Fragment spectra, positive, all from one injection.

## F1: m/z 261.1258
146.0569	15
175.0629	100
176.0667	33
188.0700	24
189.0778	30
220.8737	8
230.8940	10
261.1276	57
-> Ion formula probably C19H17O+. A better scan would help confirm this. RT 9.8 min.

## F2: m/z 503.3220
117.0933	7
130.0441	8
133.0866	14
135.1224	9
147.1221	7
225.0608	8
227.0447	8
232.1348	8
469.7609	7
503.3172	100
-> Small ions: 133.0866 C6H13O3+. RT 4.5 min.

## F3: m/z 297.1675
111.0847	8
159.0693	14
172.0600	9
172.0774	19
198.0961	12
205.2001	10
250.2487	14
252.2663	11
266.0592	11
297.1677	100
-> No annotation. RT 5.8 min.

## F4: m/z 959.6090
216.0659	4	C12H10NO3+
265.2476	5
308.2999	4
339.2904	33
340.2872	6
462.2966	6
480.3077	100
481.3138	27
482.3103	4
959.6220	8
-> Tentatively the lipid LPE 18:1 (C23H46NO7P, [2M+H]+). Another ion of the same compound would help confirm this. (p = 0.62). RT 6.0 min.

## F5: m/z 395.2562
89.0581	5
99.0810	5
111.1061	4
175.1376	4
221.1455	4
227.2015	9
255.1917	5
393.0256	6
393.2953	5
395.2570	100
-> The ion is C24H36NaO3+. Another ion of the same compound would help confirm this. RT 6.6 min.

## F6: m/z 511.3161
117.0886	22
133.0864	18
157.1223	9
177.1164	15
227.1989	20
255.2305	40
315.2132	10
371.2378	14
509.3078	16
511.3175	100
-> Small ions: 157.1223 C9H17O2+, 133.0864 C6H13O3+. RT 6.7 min.

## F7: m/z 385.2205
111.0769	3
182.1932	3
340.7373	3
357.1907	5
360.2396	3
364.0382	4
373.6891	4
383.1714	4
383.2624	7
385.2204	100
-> Unassigned. RT 5.8 min.

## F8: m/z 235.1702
120.8578	1
120.8770	1
163.1440	1
165.9138	1
179.0721	1
179.1059	14	C11H15O2+ (*c1cc(C=O)cc(C(C)(C)C)c1O)
193.9528	1
224.9510	1
226.0438	1
235.1699	100	C15H23O2+ precursor
-> Likely 3,5-Ditert-butyl-4-hydroxybenzaldehyde, CC(C)(C)c1cc(C=O)cc(C(C)(C)C)c1O (C15H22O2, [M+H]+). A better scan would help confirm this. (p = 0.85). RT 5.9 min.
Possible structures for C15H22O2 [M+H]+ (probability): 3,5-Ditert-butyl-4-hydroxybenzaldehyde, CC(C)(C)c1cc(C=O)cc(C(C)(C)C)c1O, p=0.85; 3,5-Di-tert-butylsalicylaldehyde, CC(C)(C)c1cc(C=O)c(O)c(C(C)(C)C)c1, p=0.04; something else, p=0.11

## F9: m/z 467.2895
89.0604	34
124.0824	5
133.0862	21
134.0840	7
232.2585	6
255.2310	65	C16H31O2+
310.1982	6
376.9980	6
465.2838	7
467.2921	100	C31H40NaO2+ precursor
-> [M+Na]+ of C31H40O2; best candidate, uncertain: Menaquinone-4, CC(C)=CCCC(C)=CCCC(C)=CCCC(C)=CCC1=C(C)C(=O)c2ccccc2C1=O. A better scan would help confirm this. (p = 0.52). RT 6.8 min.
Possible structures for C31H40O2 [M+Na]+ (probability): Menaquinone-4, CC(C)=CCCC(C)=CCCC(C)=CCCC(C)=CCC1=C(C)C(=O)c2ccccc2C1=O, p=0.52; something else, p=0.48

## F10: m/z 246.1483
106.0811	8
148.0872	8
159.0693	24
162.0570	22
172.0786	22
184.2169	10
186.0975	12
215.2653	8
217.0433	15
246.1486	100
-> Ion formula probably C15H20NO2+. RT 4.3 min.

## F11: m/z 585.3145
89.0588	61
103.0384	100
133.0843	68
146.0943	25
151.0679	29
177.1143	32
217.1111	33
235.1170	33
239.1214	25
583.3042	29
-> Ion formula probably C26H49O14+. A better scan would help confirm this. Some main peaks are unassigned, so the spectrum may be mixed. RT 3.6 min.

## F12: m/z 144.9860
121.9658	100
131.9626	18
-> Ion formula probably C5H2N2NaS+. Some main peaks are unassigned, so the spectrum may be mixed. RT 10.5 min.

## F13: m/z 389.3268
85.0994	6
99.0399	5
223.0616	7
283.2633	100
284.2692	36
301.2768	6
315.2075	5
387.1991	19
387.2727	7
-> Formula candidates: C22H45O5+, score 0.10. RT 7.6 min.

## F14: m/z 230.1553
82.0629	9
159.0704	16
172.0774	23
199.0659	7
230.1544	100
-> Ion formula probably C15H20NO+. A better scan would help confirm this. RT 4.3 min.

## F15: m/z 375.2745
197.1519	5	C12H21O2+
227.2002	100	C14H27O2+
228.2063	15
-> C20H39O6+; most likely C20H38O6 as [M+H]+. No structure assigned. A better scan would help confirm this. (p = 0.73). RT 7.1 min.
Possible structures for C20H38O6 [M+H]+ (probability): CCCCCCCCCCCCCC(=O)OCCOCCOCC(=O)O (in silico), p=0.10; something else, p=0.90

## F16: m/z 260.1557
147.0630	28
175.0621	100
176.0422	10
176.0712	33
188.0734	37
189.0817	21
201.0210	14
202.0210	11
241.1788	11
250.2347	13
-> Reads as calcium adduct ion (CaC14H24N2+). (p = 0.55). RT 9.3 min.

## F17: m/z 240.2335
83.0862	36	C6H11+
85.0997	41
114.0490	27
184.2014	26
198.2213	100	C13H28N+ (C2H2O lost)
240.2338	49	C15H30NO+ precursor
-> Ion formula probably C15H30NO+. A better scan would help confirm this. (p = 0.68). RT 10.2 min.

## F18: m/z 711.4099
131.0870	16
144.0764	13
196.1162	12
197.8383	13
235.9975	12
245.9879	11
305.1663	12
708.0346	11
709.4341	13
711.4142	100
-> Ion formula probably C32H64NaO15+. Another ion of the same compound would help confirm this. RT 4.4 min.

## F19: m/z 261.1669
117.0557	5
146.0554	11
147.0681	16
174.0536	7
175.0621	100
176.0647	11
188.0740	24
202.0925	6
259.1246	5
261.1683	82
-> C16H22NO2+; most likely C16H21NO2 as [M+H]+. No structure assigned. The selected precursor is its M+1 isotope peak. (p = 0.72). RT 9.5 min.

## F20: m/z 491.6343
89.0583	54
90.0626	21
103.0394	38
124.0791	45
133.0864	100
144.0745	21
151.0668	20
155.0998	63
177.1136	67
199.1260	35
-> Small ions: 133.0864 C6H13O3+, 103.0394 C4H7O3+. RT 3.8 min.

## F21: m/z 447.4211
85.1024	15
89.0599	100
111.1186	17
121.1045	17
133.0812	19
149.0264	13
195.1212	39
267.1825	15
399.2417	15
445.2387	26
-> Small ions: 89.0599 C4H9O2+. RT 8.5 min.

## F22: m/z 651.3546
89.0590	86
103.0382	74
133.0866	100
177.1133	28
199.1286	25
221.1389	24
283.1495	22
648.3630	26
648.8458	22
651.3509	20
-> Small ions: 133.0866 C6H13O3+, 103.0382 C4H7O3+, 89.0590 C4H9O2+. RT 3.7 min.

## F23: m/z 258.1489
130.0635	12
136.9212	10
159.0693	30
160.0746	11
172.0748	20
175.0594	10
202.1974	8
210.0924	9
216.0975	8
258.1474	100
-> C16H20NO2+; most likely C16H19NO2 as [M+H]+. No structure assigned. RT 4.4 min.

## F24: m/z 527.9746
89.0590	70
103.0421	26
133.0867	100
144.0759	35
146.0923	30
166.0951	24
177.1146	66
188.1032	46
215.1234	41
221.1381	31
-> Small ions: 144.0759 C5H10N3O2+, 133.0867 C6H13O3+, 89.0590 C4H9O2+. RT 3.8 min.

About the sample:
Species: Homo sapiens
MS platform: maXis
Study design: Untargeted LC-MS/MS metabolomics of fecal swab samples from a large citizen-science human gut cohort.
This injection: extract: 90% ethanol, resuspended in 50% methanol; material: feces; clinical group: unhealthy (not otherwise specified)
Dataset: AmericanGut3K dataset
